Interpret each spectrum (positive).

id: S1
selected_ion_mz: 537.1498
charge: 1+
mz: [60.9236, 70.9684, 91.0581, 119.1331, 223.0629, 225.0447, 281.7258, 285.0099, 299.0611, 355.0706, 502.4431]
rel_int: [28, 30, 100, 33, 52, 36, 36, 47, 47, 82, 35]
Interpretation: Reads as siloxane background ion. Estimated probability 0.95. Retention time: 193 s.

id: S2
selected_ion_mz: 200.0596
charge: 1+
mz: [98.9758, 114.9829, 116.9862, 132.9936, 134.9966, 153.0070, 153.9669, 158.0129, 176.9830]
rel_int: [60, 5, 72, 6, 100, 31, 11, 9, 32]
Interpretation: Reads as calcium adduct ion (CaC8H13N2Na+). Estimated probability 0.68. Retention time: 194 s.

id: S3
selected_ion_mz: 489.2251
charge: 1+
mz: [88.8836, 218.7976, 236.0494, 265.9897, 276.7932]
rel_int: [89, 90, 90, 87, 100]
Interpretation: Ion formula C28H34NaO6+; adduct and structure open. This ion alone may not settle the call. Some main peaks are unassigned, so the spectrum may be mixed. Retention time: 196 s.

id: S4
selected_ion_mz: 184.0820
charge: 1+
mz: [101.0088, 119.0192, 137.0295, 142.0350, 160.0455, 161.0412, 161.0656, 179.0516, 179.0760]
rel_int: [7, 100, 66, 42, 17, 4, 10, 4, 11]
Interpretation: Reads as magnesium adduct ion (MgC7H14NO3+). Estimated probability 0.67. Retention time: 198 s.

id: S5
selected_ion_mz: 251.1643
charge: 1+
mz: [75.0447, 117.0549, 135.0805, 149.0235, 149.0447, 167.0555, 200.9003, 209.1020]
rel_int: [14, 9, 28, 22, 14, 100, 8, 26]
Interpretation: Best ion formula, uncertain: C15H23O3+. Possibly formed in the source. Some main peaks are unassigned, so the spectrum may be mixed. The spectrum may be mixed. Retention time: 193 s.

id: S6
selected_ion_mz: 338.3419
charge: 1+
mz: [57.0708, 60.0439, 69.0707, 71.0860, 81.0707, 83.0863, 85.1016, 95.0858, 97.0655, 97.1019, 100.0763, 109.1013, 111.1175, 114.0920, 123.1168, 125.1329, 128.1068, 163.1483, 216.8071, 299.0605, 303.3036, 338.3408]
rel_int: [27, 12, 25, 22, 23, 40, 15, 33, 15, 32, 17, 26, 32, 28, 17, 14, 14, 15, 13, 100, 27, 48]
label: ["C4H9+", "C2H6NO+", "C5H9+", "C5H11+", "C6H9+", "C6H11+", "C6H13+", "C7H11+", "C6H9O+", "C7H13+", "C5H10NO+", "C8H13+", "C8H15+", "C6H12NO+", "C9H15+", "C9H17+", "C7H14NO+", "C12H19+", null, null, "C22H39+", "precursor"]
Interpretation: Ion formula C22H44NO+; adduct and structure open. Likely class: Fatty Acyls. Estimated probability 0.98. Retention time: 193 s.

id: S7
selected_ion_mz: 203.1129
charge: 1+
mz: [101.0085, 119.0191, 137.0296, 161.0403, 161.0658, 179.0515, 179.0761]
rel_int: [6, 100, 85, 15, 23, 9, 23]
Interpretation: Reads as magnesium adduct ion (MgC8H19O4+). Estimated probability 0.80. Retention time: 195 s.

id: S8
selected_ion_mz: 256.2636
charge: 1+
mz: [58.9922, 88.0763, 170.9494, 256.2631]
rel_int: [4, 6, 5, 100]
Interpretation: Ion formula C16H34NO+; adduct and structure open. Retention time: 194 s.

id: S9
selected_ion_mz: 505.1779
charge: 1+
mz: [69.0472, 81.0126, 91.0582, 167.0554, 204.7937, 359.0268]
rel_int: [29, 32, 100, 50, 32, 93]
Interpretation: Reads as siloxane background ion. Estimated probability 0.95. Retention time: 192 s.

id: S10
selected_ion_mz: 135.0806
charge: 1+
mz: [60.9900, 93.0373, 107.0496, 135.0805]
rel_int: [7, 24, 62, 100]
label: [null, null, "C7H7O+", "precursor"]
Interpretation: Ion C9H11O+, likely [M+H]+ of C9H10O; structure open. Estimated probability 0.71. Retention time: 195 s.
Ranked candidates for C9H10O [M+H]+: 3-propa-1,2-dienylcyclohex-2-en-1-one, C=C=CC1=CC(=O)CCC1 0.21 | Chavicol, C=CCc1ccc(O)cc1 0.09 | anol, CC=Cc1ccc(O)cc1 0.05 | something else 0.65

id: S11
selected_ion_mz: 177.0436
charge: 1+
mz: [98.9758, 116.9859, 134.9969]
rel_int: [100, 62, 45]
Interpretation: Reads as calcium adduct ion (CaC5H13O4+). Estimated probability 0.96. Retention time: 197 s.

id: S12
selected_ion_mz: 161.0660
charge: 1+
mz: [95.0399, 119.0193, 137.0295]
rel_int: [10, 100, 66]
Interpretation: Reads as magnesium adduct ion (MgC5H13O4+). This scan alone may not settle the call. Estimated probability 0.79. Retention time: 192 s.

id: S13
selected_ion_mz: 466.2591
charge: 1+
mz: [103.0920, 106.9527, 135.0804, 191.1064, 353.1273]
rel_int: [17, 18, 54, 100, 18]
label: [null, null, "C9H11O+", "C12H15O2+", "C20H19NO5+•"]
Interpretation: Ion C28H36NO5+, likely [M+NH4]+ of C28H32O5; structure open. Likely class: Benzene and substituted derivatives. This scan alone may not settle the call. Estimated probability 0.87. Retention time: 198 s.
Ranked candidates for C28H32O5 [M+NH4]+: CC(C)(c1ccc(OCC(O)COCc2ccccc2)cc1)c1ccc(OCC2CO2)cc1 (in silico) 0.16 | something else 0.84

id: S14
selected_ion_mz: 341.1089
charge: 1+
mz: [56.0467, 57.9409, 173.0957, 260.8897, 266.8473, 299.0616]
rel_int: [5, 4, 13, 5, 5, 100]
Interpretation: Reads as siloxane background ion. This scan alone may not settle the call. Estimated probability 0.93. Retention time: 196 s.

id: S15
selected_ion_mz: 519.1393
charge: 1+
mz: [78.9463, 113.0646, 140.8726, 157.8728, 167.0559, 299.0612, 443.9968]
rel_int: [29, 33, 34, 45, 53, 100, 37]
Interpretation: Reads as siloxane background ion. This scan alone may not settle the call. Estimated probability 0.93. Retention time: 191 s.

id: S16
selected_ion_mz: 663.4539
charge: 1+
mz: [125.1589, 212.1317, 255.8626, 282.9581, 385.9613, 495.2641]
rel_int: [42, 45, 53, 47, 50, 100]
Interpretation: Ion formula C42H64O4P+; adduct and structure open. This scan alone may not settle the call. Some main peaks are unassigned, so the spectrum may be mixed. Retention time: 196 s.

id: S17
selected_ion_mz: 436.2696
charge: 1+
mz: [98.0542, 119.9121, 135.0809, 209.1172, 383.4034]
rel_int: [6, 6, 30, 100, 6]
label: [null, null, "C9H11O+", "C12H17O3+", null]
Interpretation: Best ion formula, uncertain: C24H38NO6+. Estimated probability 0.52. Retention time: 195 s.

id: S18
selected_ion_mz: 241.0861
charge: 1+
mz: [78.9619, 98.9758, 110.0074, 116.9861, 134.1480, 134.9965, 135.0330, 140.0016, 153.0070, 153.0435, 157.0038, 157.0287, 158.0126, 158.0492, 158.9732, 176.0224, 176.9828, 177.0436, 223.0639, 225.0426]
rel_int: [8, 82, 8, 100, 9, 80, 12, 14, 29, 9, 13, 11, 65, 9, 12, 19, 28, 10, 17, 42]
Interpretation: Reads as calcium adduct ion (CaC9H17N2O3+). Estimated probability 0.76. The spectrum may be mixed. Retention time: 196 s.

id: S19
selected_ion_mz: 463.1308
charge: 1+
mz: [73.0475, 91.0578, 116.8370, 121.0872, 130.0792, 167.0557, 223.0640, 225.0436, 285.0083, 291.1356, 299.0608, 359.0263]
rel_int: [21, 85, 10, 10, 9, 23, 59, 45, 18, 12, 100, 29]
label: [null, "C4H11S+", null, "C5H13O3+", null, null, null, null, "C12H6F3NO2S+•", null, null, null]
Interpretation: Best ion formula, uncertain: C23H22F3N2O3S+. Likely class: Organooxygen compounds. Estimated probability 0.90. Retention time: 198 s.

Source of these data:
Organism: Homo sapiens
Instrument: Thermo Scientific Q Exactive Orbitrap
Method: lipidomics positive mode
Material: cerebrospinal fluid
Time: 6 months after transplantation
Clinical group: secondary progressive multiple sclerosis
Treatment: intracerebroventricular transplantation of allogeneic neural stem cells
Sample: time group: FU6
Study: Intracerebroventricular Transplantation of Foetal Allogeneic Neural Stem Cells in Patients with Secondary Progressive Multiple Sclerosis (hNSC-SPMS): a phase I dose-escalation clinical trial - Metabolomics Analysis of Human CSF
